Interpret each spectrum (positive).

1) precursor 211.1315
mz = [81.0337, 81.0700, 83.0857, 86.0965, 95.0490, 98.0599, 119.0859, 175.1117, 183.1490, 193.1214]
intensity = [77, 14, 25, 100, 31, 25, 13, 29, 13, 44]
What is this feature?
Neutral losses: H2O to 193.1214. Fragments with one fitting formula: 119.0859 C9H11+, 86.0965 C5H12N+, 83.0857 C6H11+, 81.0700 C6H9+, 81.0337 C5H5O+. Eluted at 3.7 min.

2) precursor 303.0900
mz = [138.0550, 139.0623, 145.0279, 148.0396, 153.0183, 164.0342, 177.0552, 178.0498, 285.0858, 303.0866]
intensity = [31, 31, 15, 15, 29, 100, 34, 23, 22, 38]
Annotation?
Fragments with one fitting formula: 138.0550 C7H8NO2+. Eluted at 3.7 min.

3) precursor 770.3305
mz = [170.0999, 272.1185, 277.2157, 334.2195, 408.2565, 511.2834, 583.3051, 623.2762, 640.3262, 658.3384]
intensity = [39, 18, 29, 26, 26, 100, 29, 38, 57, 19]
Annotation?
No annotation. Eluted at 3.8 min.

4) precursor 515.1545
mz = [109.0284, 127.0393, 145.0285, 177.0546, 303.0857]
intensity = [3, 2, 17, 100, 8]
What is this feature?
C26H27O11+; most likely C26H26O11 as [M+H]+. No structure assigned. Class: Cinnamic acids and derivatives. Eluted at 3.8 min.
Peak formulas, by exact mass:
  145.0285 C9H5O2+
  177.0546 C10H9O3+
  303.0857 C16H15O6+
Chance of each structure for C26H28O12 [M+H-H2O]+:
  COc1cc(C=CC(=O)OC2C(O)C(O)C(O)C(OC(=O)C=Cc3ccc(O)c(OC)c3)C2O)ccc1O, p=0.09
  COc1cc(C=CC(=O)OC2C(O)C(O)C(OC(=O)C=Cc3ccc(O)c(OC)c3)C(O)C2O)ccc1O, p=0.06
  other, p=0.85

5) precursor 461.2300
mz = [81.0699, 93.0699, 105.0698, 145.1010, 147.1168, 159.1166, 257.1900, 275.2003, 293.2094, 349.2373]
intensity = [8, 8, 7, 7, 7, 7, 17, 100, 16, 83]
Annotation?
Formula candidates: C22H38O8P+ 0.69; C27H34NaO5+ 0.11. Top candidate: [M+H]+ of C22H37O8P. Under C22H38O8P+: main product ions: 349.2373 C21H33O4+, 275.2003 C18H27O2+, 257.1900 C18H25O+, 159.1166 C12H15+, 147.1168 C11H15+, 145.1010 C11H13+, 105.0698 C8H9+, 93.0699 C7H9+, 81.0699 C6H9+. Eluted at 4.1 min.

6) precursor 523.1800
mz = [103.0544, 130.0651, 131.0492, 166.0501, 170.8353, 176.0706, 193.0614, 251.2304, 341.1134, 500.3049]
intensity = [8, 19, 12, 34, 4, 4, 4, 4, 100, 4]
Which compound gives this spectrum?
Fragments with one fitting formula: 130.0651 C9H8N+, 103.0544 C8H7+. Eluted at 4.1 min.

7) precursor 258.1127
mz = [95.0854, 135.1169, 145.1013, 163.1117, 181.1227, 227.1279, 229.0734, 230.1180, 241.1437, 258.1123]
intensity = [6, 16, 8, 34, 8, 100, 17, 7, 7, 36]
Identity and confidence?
Fragments with one fitting formula: 163.1117 C11H15O+, 145.1013 C11H13+, 95.0854 C7H11+. Eluted at 4.2 min.

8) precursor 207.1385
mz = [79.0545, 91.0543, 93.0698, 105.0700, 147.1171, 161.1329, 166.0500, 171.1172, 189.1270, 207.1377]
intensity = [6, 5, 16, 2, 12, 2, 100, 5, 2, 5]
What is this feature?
Ion formula C13H19O2+; adduct and structure open. Much of the strong signal is not assigned to this ion. Eluted at 4.3 min.

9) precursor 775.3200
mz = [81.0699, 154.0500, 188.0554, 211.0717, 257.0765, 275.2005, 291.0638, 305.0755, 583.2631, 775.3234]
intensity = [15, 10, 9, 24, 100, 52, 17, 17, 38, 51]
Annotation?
Fragments with one fitting formula: 154.0500 C7H8NO3+, 81.0699 C6H9+. Eluted at 4.3 min.

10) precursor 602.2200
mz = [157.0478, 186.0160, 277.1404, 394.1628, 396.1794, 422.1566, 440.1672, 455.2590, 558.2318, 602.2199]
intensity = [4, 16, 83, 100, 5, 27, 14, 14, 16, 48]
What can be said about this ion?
C28H37NNaO12+; most likely C28H37NO12 as [M+Na]+. No structure assigned. Eluted at 4.3 min.
Peak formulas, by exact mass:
  186.0160 C8H5NNaO3+
  277.1404 C14H22NaO4+
  394.1628 C21H25NNaO5+
  422.1566 C22H25NNaO6+ (C6H12O6 lost)
  440.1672 C22H27NNaO7+ (C6H10O5 lost)
  558.2318 C27H37NNaO10+ (CO2 lost)
  602.2199 C28H37NNaO12+ (precursor)

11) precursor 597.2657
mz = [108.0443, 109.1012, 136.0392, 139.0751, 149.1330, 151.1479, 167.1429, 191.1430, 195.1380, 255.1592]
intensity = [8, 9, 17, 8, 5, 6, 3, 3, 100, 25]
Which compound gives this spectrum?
C28H41N2O12+; most likely C28H37NO12 as [M+NH4]+. No structure assigned. This ion alone may not settle the call. Eluted at 4.4 min.
Peak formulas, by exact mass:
  108.0443 C6H6NO+
  109.1012 C8H13+
  136.0392 C7H6NO2+
  139.0751 C8H11O2+
  149.1330 C11H17+
  151.1479 C11H19+
  195.1380 C12H19O2+
  255.1592 C14H23O4+

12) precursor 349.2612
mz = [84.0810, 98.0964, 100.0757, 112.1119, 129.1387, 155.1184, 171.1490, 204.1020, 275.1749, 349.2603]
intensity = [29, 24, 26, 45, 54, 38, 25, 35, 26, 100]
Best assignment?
Best ion formula, uncertain: C19H33N4O2+. Eluted at 4.5 min.
Peak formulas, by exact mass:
  84.0810 C5H10N+
  98.0964 C6H12N+
  100.0757 C5H10NO+
  112.1119 C7H14N+
  129.1387 C7H17N2+
  155.1184 C8H15N2O+ (C11H18N2O lost)
  171.1490 C9H19N2O+ (C10H14N2O lost)
  204.1020 C12H14NO2+ (C7H19N3 lost)
  275.1749 C16H23N2O2+ (C3H10N2 lost)
  349.2603 C19H33N4O2+ (precursor)
Chance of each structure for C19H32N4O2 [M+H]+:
  8-(4-hydroxyphenyl)-1,5,9,13-tetrazacycloheptadecan-6-one, OC1=NCCCNCCCCNCCCNC(c2ccc(O)cc2)C1 (in silico), p=0.09
  8-(3-hydroxyphenyl)-1,5,9,13-tetrazacycloheptadecan-6-one, O=C1CC(c2cccc(O)c2)NCCCNCCCCNCCCN1, p=0.04
  NCCCNCCCCNCCCNC(=O)C=Cc1ccc(O)cc1 (in silico), p=0.03
  other, p=0.84

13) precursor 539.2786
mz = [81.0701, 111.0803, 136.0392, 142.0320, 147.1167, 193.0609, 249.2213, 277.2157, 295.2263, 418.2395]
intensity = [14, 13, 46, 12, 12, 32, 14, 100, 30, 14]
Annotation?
Formula candidates: C27H43N2O7S+ 0.49. Fragments with one fitting formula: 147.1167 C11H15+, 81.0701 C6H9+. Eluted at 4.8 min.

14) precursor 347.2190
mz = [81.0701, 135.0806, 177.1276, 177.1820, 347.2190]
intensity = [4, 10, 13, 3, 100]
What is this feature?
C19H32NaO4+; most likely C19H32O4 as [M+Na]+. No structure assigned. This ion alone may not settle the call. Eluted at 5.3 min.
Peak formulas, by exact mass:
  81.0701 C6H9+
  135.0806 C9H11O+
  177.1276 C12H17O+ (C7H15NaO3 lost)
  347.2190 C19H32NaO4+ (precursor)

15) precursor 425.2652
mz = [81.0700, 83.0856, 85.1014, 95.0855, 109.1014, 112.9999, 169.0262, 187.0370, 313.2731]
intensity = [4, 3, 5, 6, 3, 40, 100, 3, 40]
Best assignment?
Tentatively CCCCCCCCCCCCCCCC(=O)OCC(O)COP(=O)(O)OC or a related isomer (C20H41O7P, [M+H]+). Class: Glycerophospholipids. Eluted at 5.6 min.
Peak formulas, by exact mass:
  81.0700 C6H9+
  85.1014 C6H13+
  95.0855 C7H11+
  112.9999 CH6O4P+
  169.0262 C4H10O5P+
  313.2731 C19H37O3+ (CH5O4P lost)
Chance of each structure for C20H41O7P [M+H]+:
  CCCCCCCCCCCCCCCC(=O)OCC(O)COP(=O)(O)OC, p=0.62
  CCCCCCCCCCCCCCCC(=O)OC(CO)COP(=O)(O)OC (in silico), p=0.05
  other, p=0.33

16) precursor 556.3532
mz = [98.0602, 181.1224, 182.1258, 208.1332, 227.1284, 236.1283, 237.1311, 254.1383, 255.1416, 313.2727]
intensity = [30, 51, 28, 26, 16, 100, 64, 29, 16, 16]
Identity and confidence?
Best ion formula, uncertain: C33H51NO4P+. This ion alone may not settle the call. Eluted at 5.8 min.

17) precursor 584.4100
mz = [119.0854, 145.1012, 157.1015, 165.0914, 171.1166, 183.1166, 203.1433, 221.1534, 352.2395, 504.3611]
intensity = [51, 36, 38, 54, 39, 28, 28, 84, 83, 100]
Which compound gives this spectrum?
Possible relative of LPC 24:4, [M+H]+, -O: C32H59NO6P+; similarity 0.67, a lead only. Formula candidates: C39H54NO3+ 0.59. Under C39H54NO3+: fragment formulas: 504.3611 C37H46N+, 221.1534 C14H21O2+, 203.1433 C14H19O+, 183.1166 C14H15+, 171.1166 C13H15+, 165.0914 C10H13O2+, 157.1015 C12H13+, 145.1012 C11H13+, 119.0854 C9H11+. Eluted at 5.9 min.

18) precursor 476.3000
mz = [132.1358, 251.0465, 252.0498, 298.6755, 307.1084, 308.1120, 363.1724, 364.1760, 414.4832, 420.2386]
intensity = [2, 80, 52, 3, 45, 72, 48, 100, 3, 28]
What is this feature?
Ion formula C28H44O4P+; adduct and structure open. What was isolated is the M+1 isotope of that ion. Eluted at 5.9 min.

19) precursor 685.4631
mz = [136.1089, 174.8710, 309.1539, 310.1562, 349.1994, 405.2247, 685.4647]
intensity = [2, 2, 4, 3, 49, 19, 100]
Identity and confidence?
Formula candidates: C39H66NaO8+ 0.08. Eluted at 6.0 min.

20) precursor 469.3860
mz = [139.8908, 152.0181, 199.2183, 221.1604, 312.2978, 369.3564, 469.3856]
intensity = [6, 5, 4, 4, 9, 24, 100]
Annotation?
Ion formula C26H54NaO5+; adduct and structure open. This ion alone may not settle the call. Eluted at 6.2 min.

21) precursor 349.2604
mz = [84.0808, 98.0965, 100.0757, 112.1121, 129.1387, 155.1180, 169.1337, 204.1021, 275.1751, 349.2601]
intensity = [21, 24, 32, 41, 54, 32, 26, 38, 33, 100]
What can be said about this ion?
Best ion formula, uncertain: C19H33N4O2+. Eluted at 7.8 min.
Peak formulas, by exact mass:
  84.0808 C5H10N+
  98.0965 C6H12N+
  100.0757 C5H10NO+
  112.1121 C7H14N+
  129.1387 C7H17N2+
  155.1180 C8H15N2O+ (C11H18N2O lost)
  169.1337 C9H17N2O+ (C10H16N2O lost)
  204.1021 C12H14NO2+ (C7H19N3 lost)
  275.1751 C16H23N2O2+ (C3H10N2 lost)
  349.2601 C19H33N4O2+ (precursor)
Chance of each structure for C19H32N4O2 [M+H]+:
  8-(4-hydroxyphenyl)-1,5,9,13-tetrazacycloheptadecan-6-one, OC1=NCCCNCCCCNCCCNC(c2ccc(O)cc2)C1 (in silico), p=0.09
  8-(3-hydroxyphenyl)-1,5,9,13-tetrazacycloheptadecan-6-one, O=C1CC(c2cccc(O)c2)NCCCNCCCCNCCCN1, p=0.04
  NCCCNCCCCNCCCNC(=O)C=Cc1ccc(O)cc1 (in silico), p=0.03
  other, p=0.84

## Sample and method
Organism or sample type: Zea mays, Bacillus subtilis
Acquired on: Q-Exactive
Preparation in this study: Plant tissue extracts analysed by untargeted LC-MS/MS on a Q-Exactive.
Sample metadata: material: sprout; time: time point T3
Project: Corn Time Laps II
Keywords: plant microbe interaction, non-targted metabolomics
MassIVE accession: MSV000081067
